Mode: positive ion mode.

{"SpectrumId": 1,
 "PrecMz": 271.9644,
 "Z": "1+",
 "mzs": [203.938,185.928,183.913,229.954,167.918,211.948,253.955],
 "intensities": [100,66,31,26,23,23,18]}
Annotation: Reads as inorganic or metal-containing ion. Estimated probability 0.80. Observed at 1.9 min. Energy setting: 32.

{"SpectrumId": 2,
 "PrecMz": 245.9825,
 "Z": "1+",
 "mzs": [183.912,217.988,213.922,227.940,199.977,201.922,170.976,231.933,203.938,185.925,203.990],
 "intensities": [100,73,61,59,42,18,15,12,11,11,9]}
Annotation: Reads as inorganic or metal-containing ion. Estimated probability 0.80. The spectrum may be mixed. Observed at 1.9 min. Energy setting: 32.

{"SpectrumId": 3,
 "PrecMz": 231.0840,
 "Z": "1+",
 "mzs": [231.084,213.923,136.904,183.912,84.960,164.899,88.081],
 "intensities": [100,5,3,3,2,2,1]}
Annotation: Reads as inorganic or metal-containing ion. This scan alone may not settle the call. Estimated probability 0.78. Observed at 1.9 min. Energy setting: 32.

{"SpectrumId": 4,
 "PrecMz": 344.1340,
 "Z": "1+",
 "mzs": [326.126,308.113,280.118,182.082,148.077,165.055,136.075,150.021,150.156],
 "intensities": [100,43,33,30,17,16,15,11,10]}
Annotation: Ion formula C15H22NO8+; adduct and structure open. This scan alone may not settle the call. Observed at 1.9 min. Energy setting: 32.

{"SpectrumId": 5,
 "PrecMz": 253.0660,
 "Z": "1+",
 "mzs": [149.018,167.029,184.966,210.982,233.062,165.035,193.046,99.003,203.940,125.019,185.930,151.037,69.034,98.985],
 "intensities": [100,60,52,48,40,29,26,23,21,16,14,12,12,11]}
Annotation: Losses from the precursor: C2H4O2 to 193.046. Fragments with one fitting formula: 69.034 C4H5O+. Observed at 1.9 min. Energy setting: 32.

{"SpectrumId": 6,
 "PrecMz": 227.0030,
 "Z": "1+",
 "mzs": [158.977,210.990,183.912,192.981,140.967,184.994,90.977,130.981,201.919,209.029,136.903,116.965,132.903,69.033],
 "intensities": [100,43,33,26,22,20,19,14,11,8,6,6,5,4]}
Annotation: Reads as inorganic or metal-containing ion. Estimated probability 0.80. The spectrum may be mixed. Observed at 1.9 min. Energy setting: 32.

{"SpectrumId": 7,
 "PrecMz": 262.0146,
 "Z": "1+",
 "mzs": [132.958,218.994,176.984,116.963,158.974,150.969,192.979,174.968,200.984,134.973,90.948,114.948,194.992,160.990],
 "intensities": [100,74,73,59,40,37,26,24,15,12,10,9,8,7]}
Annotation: Reads as inorganic or metal-containing ion. Estimated probability 0.80. Observed at 1.9 min. Energy setting: 32.

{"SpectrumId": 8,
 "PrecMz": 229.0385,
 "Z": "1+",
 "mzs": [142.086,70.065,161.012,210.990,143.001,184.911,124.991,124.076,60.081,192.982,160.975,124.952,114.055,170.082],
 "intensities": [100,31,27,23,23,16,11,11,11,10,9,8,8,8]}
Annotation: Fragments with one fitting formula: 124.076 C7H10NO+, 114.055 C5H8NO2+, 70.065 C4H8N+. The spectrum may be mixed. Observed at 1.9 min. Energy setting: 32.

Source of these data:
Sample origin: Homo sapiens
Instrument: Thermo Q Exactive HF-X Orbitrap
Material: NIST SRM 1950 blood plasma
Run type: standard
Sample: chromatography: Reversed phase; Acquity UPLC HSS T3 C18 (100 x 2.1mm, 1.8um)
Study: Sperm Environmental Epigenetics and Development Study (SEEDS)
